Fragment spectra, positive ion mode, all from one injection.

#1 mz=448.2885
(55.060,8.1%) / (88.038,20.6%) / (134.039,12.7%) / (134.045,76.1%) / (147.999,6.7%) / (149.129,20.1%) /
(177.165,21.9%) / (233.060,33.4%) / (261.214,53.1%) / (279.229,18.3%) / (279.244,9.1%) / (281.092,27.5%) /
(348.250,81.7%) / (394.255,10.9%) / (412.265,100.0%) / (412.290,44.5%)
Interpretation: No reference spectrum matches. No formula scored well. Neutral losses: 3 H2O to 394.255. Low-mass fragments fit 88.038 C3H6NO2+. Elutes at 1107 s.

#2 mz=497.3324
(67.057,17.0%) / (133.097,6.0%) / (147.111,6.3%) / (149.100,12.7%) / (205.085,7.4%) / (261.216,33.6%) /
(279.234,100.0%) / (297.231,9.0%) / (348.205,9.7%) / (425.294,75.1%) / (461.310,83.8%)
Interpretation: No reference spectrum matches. No formula scored well. Neutral losses: 2 H2O to 461.310. Low-mass fragments fit 133.097 C5H13N2O2+. Elutes at 1103 s.

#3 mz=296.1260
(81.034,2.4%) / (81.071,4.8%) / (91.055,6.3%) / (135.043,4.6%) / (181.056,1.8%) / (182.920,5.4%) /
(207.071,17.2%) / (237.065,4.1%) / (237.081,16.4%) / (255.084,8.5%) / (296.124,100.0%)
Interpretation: Composition C16H19NNaO3+; not identified further. Another ion of the same compound would help confirm this. Elutes at 1109 s.

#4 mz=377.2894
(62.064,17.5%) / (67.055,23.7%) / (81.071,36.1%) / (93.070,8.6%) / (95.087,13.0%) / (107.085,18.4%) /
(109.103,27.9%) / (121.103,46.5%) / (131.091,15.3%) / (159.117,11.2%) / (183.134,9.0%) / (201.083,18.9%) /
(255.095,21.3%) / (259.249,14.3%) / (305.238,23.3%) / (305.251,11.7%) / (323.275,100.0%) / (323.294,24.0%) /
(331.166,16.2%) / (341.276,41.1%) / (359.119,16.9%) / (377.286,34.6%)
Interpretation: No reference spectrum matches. No formula scored well. Low-mass fragments fit 159.117 C12H15+, 107.085 C8H11+, 93.070 C7H9+, 67.055 C5H7+. Elutes at 1109 s.

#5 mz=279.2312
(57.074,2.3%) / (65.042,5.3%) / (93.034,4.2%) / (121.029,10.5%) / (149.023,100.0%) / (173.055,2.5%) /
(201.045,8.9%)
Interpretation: Ion formula probably C18H31O2+. This spectrum alone may not be enough to confirm it. Some main peaks are unassigned, so the spectrum may be mixed. Elutes at 1104 s.

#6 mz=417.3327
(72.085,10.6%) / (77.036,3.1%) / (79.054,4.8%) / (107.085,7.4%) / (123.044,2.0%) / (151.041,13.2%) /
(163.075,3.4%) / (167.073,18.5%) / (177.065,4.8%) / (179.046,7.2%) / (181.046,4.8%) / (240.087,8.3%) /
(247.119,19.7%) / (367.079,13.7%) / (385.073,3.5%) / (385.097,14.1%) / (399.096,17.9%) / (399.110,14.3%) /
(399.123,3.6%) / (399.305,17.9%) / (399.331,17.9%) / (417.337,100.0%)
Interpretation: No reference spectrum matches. No formula scored well. Low-mass fragments fit 79.054 C6H7+. Elutes at 1111 s.

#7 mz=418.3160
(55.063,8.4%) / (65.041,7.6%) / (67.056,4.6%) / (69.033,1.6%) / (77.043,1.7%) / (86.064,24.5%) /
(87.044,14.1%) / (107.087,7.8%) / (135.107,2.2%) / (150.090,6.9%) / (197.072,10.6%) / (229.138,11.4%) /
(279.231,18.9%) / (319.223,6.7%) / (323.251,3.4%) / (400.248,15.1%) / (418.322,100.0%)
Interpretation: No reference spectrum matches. No formula scored well. Low-mass fragments fit 107.087 C8H11+, 87.044 C4H7O2+. Elutes at 1105 s.

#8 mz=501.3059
(70.068,37.9%) / (86.096,12.3%) (C5H12N+) / (86.101,2.6%) / (120.083,31.1%) / (144.102,72.5%) (C7H14NO2+) / (183.145,41.0%) /
(185.130,10.3%) / (211.145,5.5%) (C11H19N2O2+) / (217.130,7.0%) (C8H17N4O3+) / (217.143,16.7%) / (245.124,70.9%) (C9H17N4O4+) / (257.185,12.1%) (C13H25N2O3+) /
(291.166,32.3%) (C11H23N4O5+) / (358.182,3.6%) / (358.214,100.0%) (C20H28N3O3+ loss of C7H13NO2) / (388.202,14.9%) (C24H26N3O2+ loss of C3H15NO3) / (483.184,8.3%) / (501.306,71.6%) (C27H41N4O5+ precursor)
Interpretation: C27H41N4O5+; most likely C27H40N4O5 as [M+H]+. No structure assigned. Estimated probability 0.88. Elutes at 1106 s.

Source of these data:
Source given for the study: vinegar
Mass spectrometer: Agilent 5977B,  TripleTOF5600
Material: commercial vinegar
Dataset: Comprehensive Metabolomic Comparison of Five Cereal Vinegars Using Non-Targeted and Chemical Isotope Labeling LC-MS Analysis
